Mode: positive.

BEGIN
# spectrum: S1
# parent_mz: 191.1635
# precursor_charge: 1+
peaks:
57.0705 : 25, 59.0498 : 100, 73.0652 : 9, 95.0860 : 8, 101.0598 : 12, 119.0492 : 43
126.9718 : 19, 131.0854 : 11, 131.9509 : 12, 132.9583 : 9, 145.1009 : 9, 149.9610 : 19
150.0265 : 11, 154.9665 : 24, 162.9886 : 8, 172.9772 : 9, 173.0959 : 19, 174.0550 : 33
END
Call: C10H23O3+; most likely C10H22O3 as [M+H]+. No structure assigned. Some main peaks are unassigned, so the spectrum may be mixed. Elutes at 212 s.

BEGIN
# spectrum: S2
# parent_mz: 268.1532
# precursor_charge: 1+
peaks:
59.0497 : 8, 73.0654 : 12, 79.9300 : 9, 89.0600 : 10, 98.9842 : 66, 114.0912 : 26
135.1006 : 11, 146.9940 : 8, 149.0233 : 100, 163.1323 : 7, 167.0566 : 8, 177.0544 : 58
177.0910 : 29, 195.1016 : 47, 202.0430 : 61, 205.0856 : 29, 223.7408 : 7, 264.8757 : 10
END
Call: Tentative composition C14H22NO4+. Some main peaks are unassigned, so the spectrum may be mixed. Elutes at 211 s.

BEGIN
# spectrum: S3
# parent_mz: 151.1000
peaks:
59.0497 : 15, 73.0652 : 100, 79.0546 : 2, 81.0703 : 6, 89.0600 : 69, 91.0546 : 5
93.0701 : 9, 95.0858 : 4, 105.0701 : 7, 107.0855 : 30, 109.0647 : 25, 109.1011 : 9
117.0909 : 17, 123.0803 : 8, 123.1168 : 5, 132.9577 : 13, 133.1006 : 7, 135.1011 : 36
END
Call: Small ions: 109.1011 C8H13+, 107.0855 C8H11+, 105.0701 C8H9+, 93.0701 C7H9+, 91.0546 C7H7+, 81.0703 C6H9+. Elutes at 214 s.

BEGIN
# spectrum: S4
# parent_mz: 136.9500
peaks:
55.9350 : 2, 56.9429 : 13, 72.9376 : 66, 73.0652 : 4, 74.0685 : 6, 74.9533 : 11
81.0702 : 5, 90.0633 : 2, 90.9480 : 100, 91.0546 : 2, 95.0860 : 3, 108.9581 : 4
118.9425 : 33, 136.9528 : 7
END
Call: Likely inorganic or metal-containing ion. Confidence 0.80. Elutes at 211 s.

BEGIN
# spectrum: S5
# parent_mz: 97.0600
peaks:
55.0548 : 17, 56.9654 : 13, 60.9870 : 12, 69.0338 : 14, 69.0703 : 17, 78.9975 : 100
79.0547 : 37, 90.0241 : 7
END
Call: No annotation. Elutes at 214 s.

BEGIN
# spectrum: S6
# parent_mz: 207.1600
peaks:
59.0498 : 23 [C3H7O+], 72.9377 : 7, 73.0653 : 100 [C4H9O+], 74.0685 : 1, 90.9478 : 10, 101.0599 : 1
113.9349 : 2, 116.9636 : 8, 129.0373 : 1, 131.1067 : 2, 160.9758 : 1, 160.9895 : 8
163.0055 : 2, 176.9845 : 2, 178.9997 : 11, 188.9156 : 7, 189.1642 : 2, 202.0197 : 2
END
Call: Tentative composition C10H23O4+. This scan alone may not settle the call. Confidence 0.63. Elutes at 211 s.
Candidates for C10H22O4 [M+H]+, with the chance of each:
  COCC(C)OCC(C)OCC(C)O, p=23%
  2-[2-(2-methoxypropoxy)propoxy]propan-1-ol, COC(C)COC(C)COC(C)CO, p=4%
  not listed, p=73%

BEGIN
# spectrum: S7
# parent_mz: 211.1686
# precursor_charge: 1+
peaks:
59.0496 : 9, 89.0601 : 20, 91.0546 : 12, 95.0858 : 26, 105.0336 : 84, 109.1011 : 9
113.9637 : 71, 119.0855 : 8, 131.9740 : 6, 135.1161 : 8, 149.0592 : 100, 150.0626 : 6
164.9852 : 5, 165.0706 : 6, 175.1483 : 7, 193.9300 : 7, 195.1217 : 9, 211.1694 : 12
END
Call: C13H23O2+; most likely C13H22O2 as [M+H]+. No structure assigned. Some main peaks are unassigned, so the spectrum may be mixed. Elutes at 213 s.

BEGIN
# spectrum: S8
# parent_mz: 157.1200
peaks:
55.0549 : 18 [C4H7+], 69.0703 : 91 [C5H9+], 70.9424 : 16, 79.0546 : 15 [C6H7+], 81.0702 : 33 [C6H9+], 93.0700 : 39 [C7H9+]
95.0859 : 27 [C7H11+], 97.0649 : 47 [C6H9O+], 97.1012 : 28 [C7H13+], 102.0916 : 20, 106.9919 : 27, 111.0805 : 41 [C7H11O+]
111.1170 : 21 [C8H15+], 111.9683 : 100, 115.9644 : 22, 121.1010 : 39 [C9H13+], 139.0753 : 26, 139.1112 : 52 [C9H15O+]
END
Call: Composition C9H17O2+; not identified further. Confidence 0.92. Elutes at 210 s.

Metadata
Organisms in the study include: Bacteria, Fungi
Instrument: Q Exactive Plus
Run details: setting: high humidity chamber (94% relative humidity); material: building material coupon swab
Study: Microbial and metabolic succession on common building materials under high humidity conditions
